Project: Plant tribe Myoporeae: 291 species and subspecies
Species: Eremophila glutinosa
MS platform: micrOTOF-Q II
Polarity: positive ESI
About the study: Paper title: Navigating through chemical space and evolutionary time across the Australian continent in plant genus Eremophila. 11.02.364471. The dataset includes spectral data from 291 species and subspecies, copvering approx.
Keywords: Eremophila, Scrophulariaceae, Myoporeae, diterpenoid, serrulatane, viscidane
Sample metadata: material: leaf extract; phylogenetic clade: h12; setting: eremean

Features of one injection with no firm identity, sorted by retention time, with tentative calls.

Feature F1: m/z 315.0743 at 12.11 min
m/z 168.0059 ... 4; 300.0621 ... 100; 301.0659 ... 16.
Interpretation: Reads as metal adduct ion. (p = 0.62)

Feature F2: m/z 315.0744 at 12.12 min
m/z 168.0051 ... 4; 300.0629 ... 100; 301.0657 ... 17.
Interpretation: Reads as metal adduct ion. (p = 0.62)

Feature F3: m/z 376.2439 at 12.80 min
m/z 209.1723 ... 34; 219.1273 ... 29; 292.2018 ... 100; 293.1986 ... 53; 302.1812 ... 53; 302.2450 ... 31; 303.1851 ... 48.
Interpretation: Best ion formula, uncertain: C22H34NO4+. This scan alone may not settle the call. (p = 0.72)

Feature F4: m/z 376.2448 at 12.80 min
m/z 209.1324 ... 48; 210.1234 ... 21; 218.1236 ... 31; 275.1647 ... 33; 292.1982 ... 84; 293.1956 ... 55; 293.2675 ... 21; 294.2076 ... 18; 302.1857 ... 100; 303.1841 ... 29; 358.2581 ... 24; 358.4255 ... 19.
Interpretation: Best ion formula, uncertain: C22H34NO4+. This scan alone may not settle the call. (p = 0.79).
Fragment ions: m/z 275.1647 C17H23O3+ | m/z 294.2076 C17H28NO3+ (C5H6O lost)

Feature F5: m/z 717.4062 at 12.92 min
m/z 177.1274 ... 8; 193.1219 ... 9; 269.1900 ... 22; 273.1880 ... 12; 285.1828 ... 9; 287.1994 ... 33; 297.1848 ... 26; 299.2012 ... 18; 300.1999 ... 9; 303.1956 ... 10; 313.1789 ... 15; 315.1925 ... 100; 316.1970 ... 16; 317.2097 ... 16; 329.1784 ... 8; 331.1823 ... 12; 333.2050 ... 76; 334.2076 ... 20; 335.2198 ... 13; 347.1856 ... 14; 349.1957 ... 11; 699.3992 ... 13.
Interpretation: Best ion formula, uncertain: C36H61O14+. (p = 0.73).
Ranked candidates for C36H60O14 [M+H]+: 0.15 Aldgamycin N, COC1C(OCC2C=CCCC(=O)C(C)(O)CC(C)C(OC3OC(C)CC(O)(C(C)O)C3O)C(C)C=CC(=O)OC2C)OC(C)C(O)C1OC | 0.85 none of these
Fragment ions: m/z 177.1274 C12H17O+ | m/z 193.1219 C12H17O2+ | m/z 269.1900 C19H25O+ | m/z 285.1828 C19H25O2+ | m/z 287.1994 C19H27O2+ | m/z 297.1848 C20H25O2+ | m/z 299.2012 C20H27O2+ | m/z 303.1956 C19H27O3+ | m/z 313.1789 C20H25O3+ | m/z 315.1925 C20H27O3+ | m/z 317.2097 C20H29O3+ | m/z 329.1784 C13H29O9+ | m/z 333.2050 C20H29O4+ | m/z 335.2198 C20H31O4+ | m/z 347.1856 C20H27O5+ | m/z 349.1957 C27H25+ | m/z 699.3992 C36H59O13+ (H2O lost)

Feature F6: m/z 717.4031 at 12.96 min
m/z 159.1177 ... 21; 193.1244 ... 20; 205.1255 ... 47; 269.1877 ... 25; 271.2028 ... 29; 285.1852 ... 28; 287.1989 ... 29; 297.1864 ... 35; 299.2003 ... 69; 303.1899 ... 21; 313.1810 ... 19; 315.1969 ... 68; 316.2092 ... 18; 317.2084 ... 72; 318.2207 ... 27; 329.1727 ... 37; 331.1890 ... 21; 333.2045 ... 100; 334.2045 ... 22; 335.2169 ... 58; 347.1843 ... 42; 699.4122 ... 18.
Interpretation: Best ion formula, uncertain: C36H61O14+. This scan alone may not settle the call. (p = 0.71).
Fragment ions: m/z 159.1177 C12H15+ | m/z 193.1244 C12H17O2+ | m/z 269.1877 C19H25O+ | m/z 271.2028 C19H27O+ | m/z 285.1852 C19H25O2+ | m/z 287.1989 C19H27O2+ | m/z 297.1864 C20H25O2+ | m/z 299.2003 C20H27O2+ | m/z 313.1810 C20H25O3+ | m/z 315.1969 C20H27O3+ | m/z 317.2084 C20H29O3+ | m/z 329.1727 C20H25O4+ | m/z 331.1890 C20H27O4+ | m/z 333.2045 C20H29O4+ | m/z 347.1843 C20H27O5+

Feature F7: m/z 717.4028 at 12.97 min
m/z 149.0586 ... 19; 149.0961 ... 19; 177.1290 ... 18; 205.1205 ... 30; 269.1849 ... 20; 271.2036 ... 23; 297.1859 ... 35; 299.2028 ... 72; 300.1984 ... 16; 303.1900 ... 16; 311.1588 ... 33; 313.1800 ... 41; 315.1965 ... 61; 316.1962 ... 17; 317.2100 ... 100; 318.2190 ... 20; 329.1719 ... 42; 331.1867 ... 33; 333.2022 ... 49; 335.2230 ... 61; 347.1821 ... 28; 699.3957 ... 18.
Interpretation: Best ion formula, uncertain: C36H61O14+. This scan alone may not settle the call. (p = 0.71).
Fragment ions: m/z 149.0586 C9H9O2+ | m/z 149.0961 C10H13O+ | m/z 177.1290 C12H17O+ | m/z 205.1205 C13H17O2+ | m/z 271.2036 C19H27O+ | m/z 297.1859 C20H25O2+ | m/z 299.2028 C20H27O2+ | m/z 313.1800 C20H25O3+ | m/z 315.1965 C20H27O3+ | m/z 317.2100 C20H29O3+ | m/z 329.1719 C20H25O4+ | m/z 331.1867 C20H27O4+ | m/z 333.2022 C20H29O4+ | m/z 335.2230 C20H31O4+ | m/z 699.3957 C36H59O13+ (H2O lost)

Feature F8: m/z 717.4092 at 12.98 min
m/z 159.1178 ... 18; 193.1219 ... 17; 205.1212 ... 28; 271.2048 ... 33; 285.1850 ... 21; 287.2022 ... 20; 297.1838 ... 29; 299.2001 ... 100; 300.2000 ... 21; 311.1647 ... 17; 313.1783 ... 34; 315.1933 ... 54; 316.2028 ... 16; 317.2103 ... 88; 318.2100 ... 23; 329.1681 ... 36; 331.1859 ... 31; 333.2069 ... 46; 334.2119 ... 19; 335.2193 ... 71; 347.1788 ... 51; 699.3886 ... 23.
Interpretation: Best ion formula, uncertain: C36H61O14+. This scan alone may not settle the call. (p = 0.70).
Fragment ions: m/z 159.1178 C12H15+ | m/z 193.1219 C12H17O2+ | m/z 205.1212 C13H17O2+ | m/z 271.2048 C19H27O+ | m/z 285.1850 C19H25O2+ | m/z 287.2022 C19H27O2+ | m/z 297.1838 C20H25O2+ | m/z 299.2001 C20H27O2+ | m/z 311.1647 C20H23O3+ | m/z 313.1783 C20H25O3+ | m/z 315.1933 C20H27O3+ | m/z 317.2103 C20H29O3+ | m/z 333.2069 C20H29O4+ | m/z 335.2193 C20H31O4+ | m/z 347.1788 C27H23+ | m/z 699.3886 C36H59O13+ (H2O lost)

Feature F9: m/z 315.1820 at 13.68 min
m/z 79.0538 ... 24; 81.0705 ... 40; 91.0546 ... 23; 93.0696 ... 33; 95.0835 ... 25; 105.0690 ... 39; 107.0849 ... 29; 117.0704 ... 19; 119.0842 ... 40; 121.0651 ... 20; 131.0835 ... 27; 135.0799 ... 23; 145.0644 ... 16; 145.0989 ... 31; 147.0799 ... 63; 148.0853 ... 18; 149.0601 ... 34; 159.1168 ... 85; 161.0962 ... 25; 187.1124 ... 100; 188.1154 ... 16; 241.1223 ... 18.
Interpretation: Best ion formula, uncertain: C16H27O6+. Another ion of the same compound would help confirm this. (p = 0.71).
Fragment ions: m/z 79.0538 C6H7+ | m/z 81.0705 C6H9+ | m/z 91.0546 C7H7+ | m/z 93.0696 C7H9+ | m/z 95.0835 C7H11+ | m/z 105.0690 C8H9+ | m/z 107.0849 C8H11+ | m/z 117.0704 C9H9+ | m/z 119.0842 C9H11+ | m/z 121.0651 C8H9O+ | m/z 131.0835 C10H11+ | m/z 135.0799 C9H11O+ | m/z 145.0644 C10H9O+ | m/z 147.0799 C10H11O+ | m/z 149.0601 C9H9O2+ | m/z 159.1168 C12H15+ | m/z 161.0962 C11H13O+ | m/z 187.1124 C13H15O+

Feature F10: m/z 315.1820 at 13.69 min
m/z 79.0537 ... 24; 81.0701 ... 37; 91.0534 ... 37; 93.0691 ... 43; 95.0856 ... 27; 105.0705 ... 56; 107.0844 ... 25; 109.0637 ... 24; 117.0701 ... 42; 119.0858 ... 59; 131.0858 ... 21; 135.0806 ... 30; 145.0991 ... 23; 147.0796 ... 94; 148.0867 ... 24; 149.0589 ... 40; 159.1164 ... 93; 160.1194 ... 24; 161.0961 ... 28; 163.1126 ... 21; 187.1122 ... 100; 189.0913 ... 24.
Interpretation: Best ion formula, uncertain: C16H27O6+. Another ion of the same compound would help confirm this. (p = 0.60).
Fragment ions: m/z 79.0537 C6H7+ | m/z 81.0701 C6H9+ | m/z 91.0534 C7H7+ | m/z 93.0691 C7H9+ | m/z 95.0856 C7H11+ | m/z 105.0705 C8H9+ | m/z 107.0844 C8H11+ | m/z 109.0637 C7H9O+ | m/z 117.0701 C9H9+ | m/z 119.0858 C9H11+ | m/z 131.0858 C10H11+ | m/z 135.0806 C9H11O+ | m/z 147.0796 C10H11O+ | m/z 149.0589 C9H9O2+ | m/z 159.1164 C12H15+ | m/z 161.0961 C11H13O+ | m/z 163.1126 C11H15O+ | m/z 187.1122 C13H15O+

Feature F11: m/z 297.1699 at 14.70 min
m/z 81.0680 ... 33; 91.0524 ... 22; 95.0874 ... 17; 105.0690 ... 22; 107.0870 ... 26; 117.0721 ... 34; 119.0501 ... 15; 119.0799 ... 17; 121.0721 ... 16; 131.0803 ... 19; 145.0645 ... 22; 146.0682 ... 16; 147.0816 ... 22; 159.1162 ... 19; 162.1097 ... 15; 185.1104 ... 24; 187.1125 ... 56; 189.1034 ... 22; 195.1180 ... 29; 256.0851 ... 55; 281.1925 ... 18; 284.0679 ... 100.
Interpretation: Best ion formula, uncertain: C16H25O5+. Much of the strong signal is not assigned to this ion.

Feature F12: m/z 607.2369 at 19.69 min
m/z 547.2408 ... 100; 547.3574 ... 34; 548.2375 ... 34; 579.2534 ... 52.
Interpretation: Best ion formula, uncertain: C28H40NaO13+. This scan alone may not settle the call.

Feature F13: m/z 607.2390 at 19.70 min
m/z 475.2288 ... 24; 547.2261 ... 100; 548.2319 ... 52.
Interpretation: Best ion formula, uncertain: C28H40NaO13+. This scan alone may not settle the call.

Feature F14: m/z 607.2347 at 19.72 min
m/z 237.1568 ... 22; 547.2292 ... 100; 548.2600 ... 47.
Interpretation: Best ion formula, uncertain: C28H40NaO13+. This scan alone may not settle the call.

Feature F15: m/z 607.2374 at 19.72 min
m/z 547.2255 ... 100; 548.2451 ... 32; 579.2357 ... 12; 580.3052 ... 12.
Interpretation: Best ion formula, uncertain: C28H40NaO13+. This scan alone may not settle the call.

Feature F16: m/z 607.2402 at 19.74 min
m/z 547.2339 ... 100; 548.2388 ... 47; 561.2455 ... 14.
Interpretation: Best ion formula, uncertain: C28H40NaO13+. This scan alone may not settle the call.

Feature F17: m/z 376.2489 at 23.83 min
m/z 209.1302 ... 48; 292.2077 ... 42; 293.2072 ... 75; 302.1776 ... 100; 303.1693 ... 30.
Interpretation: Best ion formula, uncertain: C22H34NO4+.

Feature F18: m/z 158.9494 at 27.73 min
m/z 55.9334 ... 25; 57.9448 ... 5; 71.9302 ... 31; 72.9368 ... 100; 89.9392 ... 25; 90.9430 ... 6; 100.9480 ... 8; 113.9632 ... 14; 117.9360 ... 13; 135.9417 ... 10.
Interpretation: Reads as inorganic or metal-containing ion. (p = 0.80)

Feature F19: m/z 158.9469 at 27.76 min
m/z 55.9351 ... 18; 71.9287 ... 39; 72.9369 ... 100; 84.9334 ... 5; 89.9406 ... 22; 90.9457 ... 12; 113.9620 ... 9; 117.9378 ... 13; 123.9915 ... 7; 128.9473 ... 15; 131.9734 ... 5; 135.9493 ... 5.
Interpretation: Reads as inorganic or metal-containing ion. (p = 0.80)

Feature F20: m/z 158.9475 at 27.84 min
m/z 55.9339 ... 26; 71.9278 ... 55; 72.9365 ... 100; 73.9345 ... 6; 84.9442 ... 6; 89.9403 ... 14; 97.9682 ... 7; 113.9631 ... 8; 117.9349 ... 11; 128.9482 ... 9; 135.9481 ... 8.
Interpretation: Reads as inorganic or metal-containing ion. (p = 0.80)

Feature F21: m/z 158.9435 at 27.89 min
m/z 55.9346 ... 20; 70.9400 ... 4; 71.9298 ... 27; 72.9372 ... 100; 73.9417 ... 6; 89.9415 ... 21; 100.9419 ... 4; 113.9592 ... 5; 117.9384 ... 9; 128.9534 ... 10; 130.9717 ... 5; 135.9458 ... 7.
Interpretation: Reads as inorganic or metal-containing ion. (p = 0.80)

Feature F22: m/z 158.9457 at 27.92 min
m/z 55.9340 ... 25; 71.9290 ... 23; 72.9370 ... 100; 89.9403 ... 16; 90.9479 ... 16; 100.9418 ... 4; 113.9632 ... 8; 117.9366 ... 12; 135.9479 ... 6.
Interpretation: Reads as inorganic or metal-containing ion. (p = 0.80)
